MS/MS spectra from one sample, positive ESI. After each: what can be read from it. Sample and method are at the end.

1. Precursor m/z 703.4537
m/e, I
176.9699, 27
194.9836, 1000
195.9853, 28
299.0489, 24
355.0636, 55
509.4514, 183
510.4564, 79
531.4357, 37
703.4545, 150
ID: Tentative composition C35H69NaO10P+. It comes off at 7.1 min.

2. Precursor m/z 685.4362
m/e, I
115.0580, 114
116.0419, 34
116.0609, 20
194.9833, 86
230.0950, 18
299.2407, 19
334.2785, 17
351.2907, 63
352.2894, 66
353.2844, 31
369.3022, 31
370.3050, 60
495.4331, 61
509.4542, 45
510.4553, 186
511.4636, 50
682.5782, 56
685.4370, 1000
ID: Composition C42H63NaO4P+; not identified further. Another ion of the same compound would help confirm this. It comes off at 7.1 min.

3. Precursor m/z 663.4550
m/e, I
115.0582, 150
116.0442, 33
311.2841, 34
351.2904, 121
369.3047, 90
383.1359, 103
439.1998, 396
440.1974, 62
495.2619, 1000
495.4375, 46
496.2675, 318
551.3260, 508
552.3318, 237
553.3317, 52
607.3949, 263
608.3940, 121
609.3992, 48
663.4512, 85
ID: Composition C42H64O4P+; not identified further. This scan alone may not settle the call. It comes off at 7.4 min.

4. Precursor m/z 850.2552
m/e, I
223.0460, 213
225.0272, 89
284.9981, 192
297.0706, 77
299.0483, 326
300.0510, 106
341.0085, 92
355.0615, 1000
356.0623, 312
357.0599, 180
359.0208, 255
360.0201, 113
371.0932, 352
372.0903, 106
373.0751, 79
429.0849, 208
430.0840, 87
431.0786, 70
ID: Tentative composition C42H44NO18+. Another ion of the same compound would help confirm this. It comes off at 7.6 min.

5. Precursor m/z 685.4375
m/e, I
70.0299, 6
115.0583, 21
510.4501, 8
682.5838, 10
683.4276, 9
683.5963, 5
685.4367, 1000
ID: Composition C42H63NaO4P+; not identified further. Another ion of the same compound would help confirm this. It comes off at 8.3 min.

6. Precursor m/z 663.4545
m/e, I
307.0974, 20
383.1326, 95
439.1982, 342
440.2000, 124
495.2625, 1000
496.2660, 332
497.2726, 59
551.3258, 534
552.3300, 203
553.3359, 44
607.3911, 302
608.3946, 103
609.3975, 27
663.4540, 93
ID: Composition C42H64O4P+; not identified further. This scan alone may not settle the call. It comes off at 8.4 min.

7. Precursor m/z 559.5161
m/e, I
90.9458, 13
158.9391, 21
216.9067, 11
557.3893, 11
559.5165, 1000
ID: Reads as inorganic or metal-containing ion. Confidence 0.65. It comes off at 8.6 min.

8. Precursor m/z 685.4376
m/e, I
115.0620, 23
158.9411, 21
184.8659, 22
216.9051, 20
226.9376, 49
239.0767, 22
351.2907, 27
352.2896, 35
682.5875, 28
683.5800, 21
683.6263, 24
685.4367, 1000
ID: Composition C42H63NaO4P+; not identified further. Another ion of the same compound would help confirm this. It comes off at 8.9 min.

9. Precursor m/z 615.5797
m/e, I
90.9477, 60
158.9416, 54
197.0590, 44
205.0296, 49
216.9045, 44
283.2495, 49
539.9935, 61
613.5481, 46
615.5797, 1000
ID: Tentative composition C38H76N2NaO2+. This scan alone may not settle the call. It comes off at 8.9 min.

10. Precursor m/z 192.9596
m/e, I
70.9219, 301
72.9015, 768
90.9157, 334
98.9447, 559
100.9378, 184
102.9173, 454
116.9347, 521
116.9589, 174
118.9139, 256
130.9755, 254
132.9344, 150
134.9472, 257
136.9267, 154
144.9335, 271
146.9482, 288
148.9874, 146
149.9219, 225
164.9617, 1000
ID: Reads as inorganic or metal-containing ion. Confidence 0.80. It comes off at 9.5 min.

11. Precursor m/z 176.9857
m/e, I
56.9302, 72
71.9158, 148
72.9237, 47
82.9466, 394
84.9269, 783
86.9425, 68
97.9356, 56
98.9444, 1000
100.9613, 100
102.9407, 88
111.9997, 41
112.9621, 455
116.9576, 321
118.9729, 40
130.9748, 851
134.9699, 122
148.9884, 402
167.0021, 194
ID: Reads as inorganic or metal-containing ion. Confidence 0.80. It comes off at 9.5 min.

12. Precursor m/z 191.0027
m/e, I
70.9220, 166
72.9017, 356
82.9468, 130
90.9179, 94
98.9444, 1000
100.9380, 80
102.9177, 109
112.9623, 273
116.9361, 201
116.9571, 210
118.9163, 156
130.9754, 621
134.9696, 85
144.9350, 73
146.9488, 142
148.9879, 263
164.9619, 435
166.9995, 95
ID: Reads as inorganic or metal-containing ion. Confidence 0.80. It comes off at 9.6 min.

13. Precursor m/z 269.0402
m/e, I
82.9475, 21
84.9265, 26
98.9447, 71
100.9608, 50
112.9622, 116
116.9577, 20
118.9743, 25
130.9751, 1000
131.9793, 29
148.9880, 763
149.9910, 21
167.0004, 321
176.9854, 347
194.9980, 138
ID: Reads as inorganic or metal-containing ion. Confidence 0.80. It comes off at 9.6 min.

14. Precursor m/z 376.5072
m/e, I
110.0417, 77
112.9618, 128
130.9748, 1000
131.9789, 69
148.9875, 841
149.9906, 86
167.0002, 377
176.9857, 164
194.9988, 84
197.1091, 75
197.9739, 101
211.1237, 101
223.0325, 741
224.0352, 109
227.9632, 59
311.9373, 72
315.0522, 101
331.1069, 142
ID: Reads as inorganic or metal-containing ion. This scan alone may not settle the call. Confidence 0.78. It comes off at 9.6 min.

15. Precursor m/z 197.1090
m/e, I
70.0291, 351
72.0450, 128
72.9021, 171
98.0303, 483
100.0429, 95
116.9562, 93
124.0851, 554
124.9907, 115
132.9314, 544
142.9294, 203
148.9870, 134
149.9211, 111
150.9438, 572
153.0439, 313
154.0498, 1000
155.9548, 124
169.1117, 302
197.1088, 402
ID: Reads as inorganic or metal-containing ion. This scan alone may not settle the call. Confidence 0.78. It comes off at 9.7 min.

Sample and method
Source: Staphylococcus sp.
Mass spectrometer: impact HD
Preparation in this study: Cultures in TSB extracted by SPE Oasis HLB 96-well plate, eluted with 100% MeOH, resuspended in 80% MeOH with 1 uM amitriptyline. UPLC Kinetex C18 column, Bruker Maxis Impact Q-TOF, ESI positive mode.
Material: culture extract of skin isolate
Extract: SPE HLB, 100% MeOH elution
Medium: TSB
Setting: human skin isolate
Study: Human Skin Microbiome Isolates
Tags: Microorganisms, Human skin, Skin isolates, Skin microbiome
